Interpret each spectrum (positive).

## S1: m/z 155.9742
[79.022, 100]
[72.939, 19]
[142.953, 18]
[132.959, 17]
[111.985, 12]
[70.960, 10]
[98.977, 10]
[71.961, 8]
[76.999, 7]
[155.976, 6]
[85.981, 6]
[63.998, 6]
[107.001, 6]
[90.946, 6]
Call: Likely inorganic or metal-containing ion. Retention 15.9 min.

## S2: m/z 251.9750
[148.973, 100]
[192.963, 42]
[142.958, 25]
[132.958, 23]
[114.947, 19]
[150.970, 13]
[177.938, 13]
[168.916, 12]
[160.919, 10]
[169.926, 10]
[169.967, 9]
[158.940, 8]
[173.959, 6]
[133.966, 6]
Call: Likely inorganic or metal-containing ion. Retention 15.2 min.

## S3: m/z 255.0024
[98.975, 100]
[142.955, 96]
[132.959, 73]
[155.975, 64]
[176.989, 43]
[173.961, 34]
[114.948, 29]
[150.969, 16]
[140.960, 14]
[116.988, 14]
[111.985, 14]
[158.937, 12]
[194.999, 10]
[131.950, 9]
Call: Likely inorganic or metal-containing ion. Retention 13.9 min.

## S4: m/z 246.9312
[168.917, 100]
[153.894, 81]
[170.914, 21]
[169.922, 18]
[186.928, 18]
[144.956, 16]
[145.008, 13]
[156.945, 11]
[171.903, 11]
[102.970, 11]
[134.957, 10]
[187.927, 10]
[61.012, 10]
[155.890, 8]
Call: Likely inorganic or metal-containing ion. Retention 14.2 min.

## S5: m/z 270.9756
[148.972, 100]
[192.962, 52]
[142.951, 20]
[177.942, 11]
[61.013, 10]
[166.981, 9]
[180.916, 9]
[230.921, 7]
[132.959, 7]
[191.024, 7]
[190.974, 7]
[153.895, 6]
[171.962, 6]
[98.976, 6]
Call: Likely inorganic or metal-containing ion. Retention 15.0 min.

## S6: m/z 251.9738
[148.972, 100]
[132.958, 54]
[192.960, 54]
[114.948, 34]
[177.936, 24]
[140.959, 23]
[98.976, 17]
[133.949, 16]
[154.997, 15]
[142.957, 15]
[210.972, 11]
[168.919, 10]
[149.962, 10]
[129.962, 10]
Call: Likely inorganic or metal-containing ion. Retention 14.3 min.

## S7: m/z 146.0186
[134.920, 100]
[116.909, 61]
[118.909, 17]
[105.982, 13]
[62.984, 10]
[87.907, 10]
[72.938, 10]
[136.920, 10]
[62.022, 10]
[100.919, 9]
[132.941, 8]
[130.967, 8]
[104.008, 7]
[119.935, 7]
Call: Likely inorganic or metal-containing ion. Retention 14.1 min.

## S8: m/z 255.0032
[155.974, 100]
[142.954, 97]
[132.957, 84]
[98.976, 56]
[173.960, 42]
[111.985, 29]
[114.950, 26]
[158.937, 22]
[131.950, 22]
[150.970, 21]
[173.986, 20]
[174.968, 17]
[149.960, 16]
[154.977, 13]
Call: Likely inorganic or metal-containing ion. Retention 15.8 min.

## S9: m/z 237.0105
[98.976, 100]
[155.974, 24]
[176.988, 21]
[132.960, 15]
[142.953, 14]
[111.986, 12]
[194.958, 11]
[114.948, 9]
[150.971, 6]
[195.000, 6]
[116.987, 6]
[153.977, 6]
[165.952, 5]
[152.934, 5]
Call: Likely inorganic or metal-containing ion. Retention 14.0 min.

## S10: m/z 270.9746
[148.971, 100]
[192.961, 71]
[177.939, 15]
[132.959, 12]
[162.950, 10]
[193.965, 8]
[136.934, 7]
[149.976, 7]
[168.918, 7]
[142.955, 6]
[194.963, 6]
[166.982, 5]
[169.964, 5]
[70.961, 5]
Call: Likely inorganic or metal-containing ion. Retention 13.9 min.

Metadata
MS platform: impact
Run details: material: PA mix standards: phenazines, quinolones, homoserine lactones, rhamnolipids; setting: static 24-well plate, 37 C; run type: standard; time: 72 h
Data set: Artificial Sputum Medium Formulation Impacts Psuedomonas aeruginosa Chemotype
